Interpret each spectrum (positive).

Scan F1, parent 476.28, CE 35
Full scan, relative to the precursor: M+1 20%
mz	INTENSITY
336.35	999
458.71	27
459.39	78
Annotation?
Tentative composition C23H43NO7P+. This scan alone may not settle the call. Observed at 74.2 min.

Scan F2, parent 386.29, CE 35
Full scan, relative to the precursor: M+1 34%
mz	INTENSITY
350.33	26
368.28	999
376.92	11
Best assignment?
Tentative composition C21H40NO5+. Observed at 74.4 min.

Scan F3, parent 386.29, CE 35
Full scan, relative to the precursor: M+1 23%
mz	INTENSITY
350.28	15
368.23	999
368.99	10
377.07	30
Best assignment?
Tentative composition C21H40NO5+. This scan alone may not settle the call. Observed at 74.4 min.

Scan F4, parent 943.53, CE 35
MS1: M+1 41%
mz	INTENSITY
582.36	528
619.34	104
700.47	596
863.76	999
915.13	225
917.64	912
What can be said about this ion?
Tentative composition C48H79O18+. Observed at 74.8 min.

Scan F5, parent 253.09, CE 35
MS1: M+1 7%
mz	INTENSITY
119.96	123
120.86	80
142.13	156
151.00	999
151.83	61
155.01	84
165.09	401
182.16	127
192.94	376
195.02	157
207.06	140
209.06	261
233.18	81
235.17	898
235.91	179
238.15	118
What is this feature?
Tentative composition C16H13O3+. This scan alone may not settle the call. Observed at 77.0 min.

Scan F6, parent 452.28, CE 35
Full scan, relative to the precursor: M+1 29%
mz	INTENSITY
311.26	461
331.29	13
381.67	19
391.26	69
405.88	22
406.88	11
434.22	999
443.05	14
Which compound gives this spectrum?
Tentative composition C21H43NO7P+. Observed at 77.4 min.

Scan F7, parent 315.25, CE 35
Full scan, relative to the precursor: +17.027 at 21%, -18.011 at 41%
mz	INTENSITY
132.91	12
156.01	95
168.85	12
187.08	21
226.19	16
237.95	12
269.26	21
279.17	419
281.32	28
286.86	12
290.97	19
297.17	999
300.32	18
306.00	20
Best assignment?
Tentative composition C18H35O4+. This scan alone may not settle the call. Observed at 77.7 min.

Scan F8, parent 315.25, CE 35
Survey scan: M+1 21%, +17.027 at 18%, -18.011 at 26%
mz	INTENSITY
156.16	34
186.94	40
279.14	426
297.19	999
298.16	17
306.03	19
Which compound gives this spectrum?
Tentative composition C18H35O4+. This scan alone may not settle the call. Observed at 77.7 min.

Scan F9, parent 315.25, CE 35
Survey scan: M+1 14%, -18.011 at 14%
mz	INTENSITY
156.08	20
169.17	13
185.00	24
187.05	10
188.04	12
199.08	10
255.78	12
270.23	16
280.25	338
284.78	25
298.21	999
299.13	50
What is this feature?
Tentative composition C18H35O4+. This scan alone may not settle the call. Observed at 77.8 min.

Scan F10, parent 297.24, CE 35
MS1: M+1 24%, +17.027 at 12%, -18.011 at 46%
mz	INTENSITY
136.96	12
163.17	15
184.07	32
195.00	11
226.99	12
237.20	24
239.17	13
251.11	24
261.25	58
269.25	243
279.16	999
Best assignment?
Tentative composition C18H33O3+. Another ion of the same compound would help confirm this. Observed at 77.8 min.

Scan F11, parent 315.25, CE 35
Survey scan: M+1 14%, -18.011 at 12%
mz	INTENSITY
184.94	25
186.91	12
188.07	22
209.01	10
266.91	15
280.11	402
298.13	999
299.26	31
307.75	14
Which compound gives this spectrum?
Tentative composition C18H35O4+. This scan alone may not settle the call. Observed at 77.8 min.

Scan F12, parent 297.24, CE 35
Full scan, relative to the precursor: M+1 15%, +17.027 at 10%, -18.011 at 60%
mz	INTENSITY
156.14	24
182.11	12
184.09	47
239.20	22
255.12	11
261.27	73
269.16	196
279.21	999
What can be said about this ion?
Tentative composition C18H33O3+. Another ion of the same compound would help confirm this. Observed at 77.8 min.

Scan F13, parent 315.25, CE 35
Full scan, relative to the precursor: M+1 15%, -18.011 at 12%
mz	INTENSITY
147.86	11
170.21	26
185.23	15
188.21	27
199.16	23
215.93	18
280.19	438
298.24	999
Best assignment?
Tentative composition C18H35O4+. This scan alone may not settle the call. Observed at 77.8 min.

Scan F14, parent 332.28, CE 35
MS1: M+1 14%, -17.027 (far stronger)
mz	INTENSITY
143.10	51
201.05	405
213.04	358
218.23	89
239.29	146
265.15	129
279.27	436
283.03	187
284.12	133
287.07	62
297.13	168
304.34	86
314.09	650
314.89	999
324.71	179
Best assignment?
Tentative composition C18H38NO4+. Another ion of the same compound would help confirm this. Observed at 77.8 min.

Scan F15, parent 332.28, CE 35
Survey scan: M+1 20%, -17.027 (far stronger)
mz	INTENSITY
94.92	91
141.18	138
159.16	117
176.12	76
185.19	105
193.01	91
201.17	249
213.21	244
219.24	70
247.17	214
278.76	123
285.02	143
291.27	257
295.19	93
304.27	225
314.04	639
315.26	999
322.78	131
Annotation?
Tentative composition C18H38NO4+. Another ion of the same compound would help confirm this. Observed at 77.9 min.

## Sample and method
Listed for the study as a whole: food metagenome, blank sample
MS platform: LTQ-FT (Thermo Fisher Scientific)
This injection: food: Natto; organism: food metagenome
Study: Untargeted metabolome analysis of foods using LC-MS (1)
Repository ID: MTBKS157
